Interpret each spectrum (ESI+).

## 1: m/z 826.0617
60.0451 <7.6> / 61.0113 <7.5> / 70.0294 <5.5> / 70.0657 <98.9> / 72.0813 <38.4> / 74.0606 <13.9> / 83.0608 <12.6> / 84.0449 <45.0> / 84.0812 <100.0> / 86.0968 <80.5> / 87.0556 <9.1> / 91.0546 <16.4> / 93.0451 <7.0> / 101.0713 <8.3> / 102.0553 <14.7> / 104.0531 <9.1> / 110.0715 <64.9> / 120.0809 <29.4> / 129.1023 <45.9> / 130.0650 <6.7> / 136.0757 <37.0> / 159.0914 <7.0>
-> Low-mass fragments fit 110.0715 C5H8N3+, 86.0968 C5H12N+, 84.0812 C5H10N+, 84.0449 C4H6NO+, 70.0657 C4H8N+. Elutes at 6.1 min.

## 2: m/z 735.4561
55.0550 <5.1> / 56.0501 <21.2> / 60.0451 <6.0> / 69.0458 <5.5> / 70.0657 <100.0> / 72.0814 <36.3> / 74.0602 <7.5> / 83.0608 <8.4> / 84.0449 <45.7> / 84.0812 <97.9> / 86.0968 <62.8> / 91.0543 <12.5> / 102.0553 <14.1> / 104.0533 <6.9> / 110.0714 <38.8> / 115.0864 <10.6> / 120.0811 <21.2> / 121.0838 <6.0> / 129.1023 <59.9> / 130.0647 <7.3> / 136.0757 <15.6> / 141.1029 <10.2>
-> Low-mass fragments fit 110.0714 C5H8N3+, 86.0968 C5H12N+, 84.0812 C5H10N+, 84.0449 C4H6NO+, 70.0657 C4H8N+. Elutes at 6.2 min.

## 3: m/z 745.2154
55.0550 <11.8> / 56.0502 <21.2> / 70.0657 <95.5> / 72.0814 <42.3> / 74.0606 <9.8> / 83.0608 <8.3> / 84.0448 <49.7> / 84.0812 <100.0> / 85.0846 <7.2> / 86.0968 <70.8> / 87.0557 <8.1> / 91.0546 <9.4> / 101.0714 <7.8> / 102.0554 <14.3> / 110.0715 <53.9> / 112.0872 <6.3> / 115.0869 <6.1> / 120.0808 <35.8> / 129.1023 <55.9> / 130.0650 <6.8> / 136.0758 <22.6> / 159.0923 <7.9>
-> Formula candidates: C26H42N4O19P+ (97% of fragment height). Low-mass fragments fit 110.0715 C5H8N3+, 86.0968 C5H12N+, 84.0812 C5H10N+, 84.0448 C4H6NO+, 70.0657 C4H8N+. Elutes at 6.1 min.

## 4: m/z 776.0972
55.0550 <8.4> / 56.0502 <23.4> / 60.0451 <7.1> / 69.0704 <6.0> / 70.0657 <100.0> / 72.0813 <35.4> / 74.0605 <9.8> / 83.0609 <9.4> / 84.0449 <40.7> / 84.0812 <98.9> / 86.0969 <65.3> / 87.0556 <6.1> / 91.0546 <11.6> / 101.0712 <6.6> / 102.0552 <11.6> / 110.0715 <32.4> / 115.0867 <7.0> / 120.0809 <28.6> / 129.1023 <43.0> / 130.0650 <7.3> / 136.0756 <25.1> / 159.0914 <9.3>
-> Low-mass fragments fit 86.0969 C5H12N+, 84.0812 C5H10N+, 84.0449 C4H6NO+, 72.0813 C4H10N+, 70.0657 C4H8N+. Elutes at 6.1 min.

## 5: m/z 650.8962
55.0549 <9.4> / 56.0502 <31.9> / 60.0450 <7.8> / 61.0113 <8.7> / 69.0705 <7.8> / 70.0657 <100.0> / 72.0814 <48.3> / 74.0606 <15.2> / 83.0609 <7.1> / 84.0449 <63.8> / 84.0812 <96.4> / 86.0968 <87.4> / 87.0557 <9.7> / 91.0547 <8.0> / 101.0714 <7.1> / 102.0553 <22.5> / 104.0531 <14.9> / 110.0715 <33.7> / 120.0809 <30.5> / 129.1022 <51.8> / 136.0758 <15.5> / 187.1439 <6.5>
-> Low-mass fragments fit 86.0968 C5H12N+, 84.0812 C5H10N+, 84.0449 C4H6NO+, 72.0814 C4H10N+, 70.0657 C4H8N+. Elutes at 6.1 min.

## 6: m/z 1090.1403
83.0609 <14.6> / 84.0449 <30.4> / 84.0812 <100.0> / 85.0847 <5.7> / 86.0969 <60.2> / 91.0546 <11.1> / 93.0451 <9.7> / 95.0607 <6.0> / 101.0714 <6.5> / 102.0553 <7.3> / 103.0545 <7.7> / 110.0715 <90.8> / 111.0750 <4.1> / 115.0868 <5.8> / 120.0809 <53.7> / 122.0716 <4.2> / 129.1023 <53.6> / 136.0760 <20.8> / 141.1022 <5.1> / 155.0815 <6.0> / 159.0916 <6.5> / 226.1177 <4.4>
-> Low-mass fragments fit 120.0809 C8H10N+, 110.0715 C5H8N3+, 86.0969 C5H12N+, 84.0812 C5H10N+, 84.0449 C4H6NO+. Elutes at 6.1 min.

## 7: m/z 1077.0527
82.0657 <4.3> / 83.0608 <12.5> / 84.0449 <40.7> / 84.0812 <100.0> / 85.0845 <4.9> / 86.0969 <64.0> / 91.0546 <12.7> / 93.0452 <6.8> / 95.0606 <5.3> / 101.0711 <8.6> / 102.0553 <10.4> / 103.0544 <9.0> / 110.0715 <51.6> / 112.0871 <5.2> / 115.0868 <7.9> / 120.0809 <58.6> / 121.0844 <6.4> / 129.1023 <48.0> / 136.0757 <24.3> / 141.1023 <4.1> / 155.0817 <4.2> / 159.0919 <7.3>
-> Low-mass fragments fit 120.0809 C8H10N+, 110.0715 C5H8N3+, 86.0969 C5H12N+, 84.0812 C5H10N+, 84.0449 C4H6NO+. Elutes at 6.1 min.

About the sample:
Source: Golden Syrian hamster
Acquired on: Q Exactive Plus
Health: infected with Leishmania donovani
Material: liver
Method: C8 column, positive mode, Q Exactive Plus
Treatment: no antibiotics
Data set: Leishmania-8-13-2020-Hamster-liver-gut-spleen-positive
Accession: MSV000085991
